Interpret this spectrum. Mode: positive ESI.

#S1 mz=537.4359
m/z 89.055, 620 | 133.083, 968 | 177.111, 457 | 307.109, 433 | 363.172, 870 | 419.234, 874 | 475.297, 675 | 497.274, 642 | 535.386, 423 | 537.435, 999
Composition C29H61O8+; not identified further. A better scan would help confirm this. Much of the strong signal is not assigned to this ion. RT = 5.5 min

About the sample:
Sample origin: Homo sapiens
Mass spectrometer: maXis
This injection: material: skin; clinical group: healthy
Study: DrugMetabolism
Keywords: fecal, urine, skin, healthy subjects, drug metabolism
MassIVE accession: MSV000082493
